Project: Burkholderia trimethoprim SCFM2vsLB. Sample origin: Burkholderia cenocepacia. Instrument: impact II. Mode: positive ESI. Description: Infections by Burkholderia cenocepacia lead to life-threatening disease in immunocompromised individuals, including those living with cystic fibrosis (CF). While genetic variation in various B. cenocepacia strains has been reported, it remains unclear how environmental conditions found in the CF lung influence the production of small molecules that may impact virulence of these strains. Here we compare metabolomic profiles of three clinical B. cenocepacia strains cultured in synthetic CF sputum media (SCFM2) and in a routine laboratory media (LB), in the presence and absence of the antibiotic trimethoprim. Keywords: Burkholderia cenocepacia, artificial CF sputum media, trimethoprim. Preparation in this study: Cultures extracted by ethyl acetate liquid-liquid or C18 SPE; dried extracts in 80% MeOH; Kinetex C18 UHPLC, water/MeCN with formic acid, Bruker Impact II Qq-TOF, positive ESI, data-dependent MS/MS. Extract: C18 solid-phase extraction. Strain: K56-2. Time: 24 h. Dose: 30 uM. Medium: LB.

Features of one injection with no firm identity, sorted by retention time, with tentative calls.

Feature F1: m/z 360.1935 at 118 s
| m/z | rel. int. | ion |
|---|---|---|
| 70.0648 | 70 | C4H8N+ |
| 104.0527 | 28 | C4H10NS+ |
| 120.0805 | 7 | C8H10N+ |
| 181.0966 | 4 |  |
| 201.1051 | 10 | C9H17N2OS+ |
| 229.1548 | 100 | C11H21N2O3+ |
| 245.1282 | 15 | C14H17N2O2+ |
| 263.1389 | 8 | C14H19N2O3+ loss of C2H11NOS |
| 360.1948 | 100 | C16H30N3O4S+ precursor |
Result: Likely formula C16H29N3O4S ([M+H]+, ion C16H30N3O4S+). (p = 0.88).
Chance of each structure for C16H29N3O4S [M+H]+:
Met-Pro-Leu, CSCCC(N)C(=O)N1CCCC1C(=O)NC(CC(C)C)C(=O)O 0.20
Met-Pro-Ile, CCC(C)C(NC(=O)C1CCCN1C(=O)C(N)CCSC)C(=O)O 0.17
other 0.63

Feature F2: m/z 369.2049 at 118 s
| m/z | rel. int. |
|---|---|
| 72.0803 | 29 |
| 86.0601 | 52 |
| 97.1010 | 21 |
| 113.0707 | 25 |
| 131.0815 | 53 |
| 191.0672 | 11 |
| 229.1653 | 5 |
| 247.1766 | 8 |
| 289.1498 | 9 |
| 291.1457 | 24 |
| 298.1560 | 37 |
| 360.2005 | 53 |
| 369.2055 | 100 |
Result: Low-mass fragments fit 131.0815 C5H11N2O2+, 113.0707 C5H9N2O+, 97.1010 C7H13+, 86.0601 C4H8NO+, 72.0803 C4H10N+.

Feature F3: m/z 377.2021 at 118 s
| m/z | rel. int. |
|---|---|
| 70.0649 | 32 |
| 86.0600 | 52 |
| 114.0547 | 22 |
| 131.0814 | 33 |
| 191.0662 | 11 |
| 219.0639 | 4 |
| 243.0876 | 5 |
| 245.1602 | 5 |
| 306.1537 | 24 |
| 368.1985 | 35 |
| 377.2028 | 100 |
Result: Low-mass fragments fit 131.0814 C5H11N2O2+, 114.0547 C5H8NO2+, 86.0600 C4H8NO+, 70.0649 C4H8N+.

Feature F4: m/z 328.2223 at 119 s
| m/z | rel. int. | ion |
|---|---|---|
| 70.0648 | 56 | C4H8N+ |
| 72.0804 | 9 | C4H10N+ |
| 86.0962 | 4 | C5H12N+ |
| 116.0703 | 4 |  |
| 169.1336 | 8 | C9H17N2O+ |
| 183.1487 | 5 | C10H19N2O+ |
| 197.1285 | 17 | C10H17N2O2+ |
| 211.1445 | 6 | C11H19N2O2+ |
| 215.1388 | 12 | C10H19N2O3+ |
| 229.1544 | 100 | C11H21N2O3+ loss of C5H9NO |
| 328.2230 | 65 | C16H30N3O4+ precursor |
Result: [M+H]+ of C16H29N3O4; a weak lead is Diprotin B, CC(C)CC(NC(=O)C1CCCN1C(=O)C(N)C(C)C)C(=O)O or something close to it. Class: Carboxylic acids and derivatives. (p = 0.52).
Chance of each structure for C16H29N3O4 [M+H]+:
Diprotin B, CC(C)CC(NC(=O)C1CCCN1C(=O)C(N)C(C)C)C(=O)O 0.30
CCC(C)C(NC(=O)C1CCCN1C(=O)C(N)C(C)C)C(=O)O 0.11
other 0.59

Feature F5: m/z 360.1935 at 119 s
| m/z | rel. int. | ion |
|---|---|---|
| 70.0648 | 67 | C4H8N+ |
| 86.0961 | 5 | C5H12N+ |
| 104.0528 | 29 | C4H10NS+ |
| 120.0807 | 8 | C8H10N+ |
| 181.0969 | 4 | C9H13N2O2+ |
| 201.1056 | 10 | C9H17N2OS+ |
| 217.1332 | 12 | C13H17N2O+ |
| 229.1546 | 95 | C11H21N2O3+ |
| 245.1293 | 17 |  |
| 263.1392 | 9 | C14H19N2O3+ loss of C2H11NOS |
| 360.1947 | 100 | C16H30N3O4S+ precursor |
Result: Likely formula C16H29N3O4S ([M+H]+, ion C16H30N3O4S+). (p = 0.89).
Chance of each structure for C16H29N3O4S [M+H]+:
Met-Pro-Leu, CSCCC(N)C(=O)N1CCCC1C(=O)NC(CC(C)C)C(=O)O 0.20
Met-Pro-Ile, CCC(C)C(NC(=O)C1CCCN1C(=O)C(N)CCSC)C(=O)O 0.17
other 0.63

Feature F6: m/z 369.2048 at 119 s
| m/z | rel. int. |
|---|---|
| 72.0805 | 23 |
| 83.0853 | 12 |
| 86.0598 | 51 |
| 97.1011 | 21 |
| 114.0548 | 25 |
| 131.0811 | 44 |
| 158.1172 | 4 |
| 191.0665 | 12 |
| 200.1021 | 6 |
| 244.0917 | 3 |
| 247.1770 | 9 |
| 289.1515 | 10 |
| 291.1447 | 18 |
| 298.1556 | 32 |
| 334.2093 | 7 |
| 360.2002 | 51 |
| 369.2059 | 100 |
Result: Low-mass fragments fit 158.1172 C8H16NO2+, 131.0811 C5H11N2O2+, 114.0548 C5H8NO2+, 97.1011 C7H13+, 86.0598 C4H8NO+, 83.0853 C6H11+, 72.0805 C4H10N+.

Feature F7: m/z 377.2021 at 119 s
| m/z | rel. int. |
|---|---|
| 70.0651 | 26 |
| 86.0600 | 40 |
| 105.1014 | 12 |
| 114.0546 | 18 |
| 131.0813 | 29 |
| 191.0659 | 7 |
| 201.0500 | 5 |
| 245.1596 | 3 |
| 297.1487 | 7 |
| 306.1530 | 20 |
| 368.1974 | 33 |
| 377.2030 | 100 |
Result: Low-mass fragments fit 131.0813 C5H11N2O2+, 114.0546 C5H8NO2+, 86.0600 C4H8NO+, 70.0651 C4H8N+.

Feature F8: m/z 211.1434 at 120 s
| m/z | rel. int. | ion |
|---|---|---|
| 70.0648 | 21 | C4H8N+ |
| 98.0596 | 10 | C5H8NO+ |
| 123.0113 | 5 |  |
| 154.0735 | 14 | C7H10N2O2+• |
| 211.1441 | 100 | C11H19N2O2+ precursor |
Result: [M+H]+ of C11H18N2O2; a weak lead is Cyclo(proline-leucine), CC(C)CC1NC(=O)C2CCCN2C1=O or something close to it. Class: Carboxylic acids and derivatives. (p = 0.63).
Chance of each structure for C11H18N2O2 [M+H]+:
Cyclo(proline-leucine), CC(C)CC1NC(=O)C2CCCN2C1=O 0.63
other 0.37
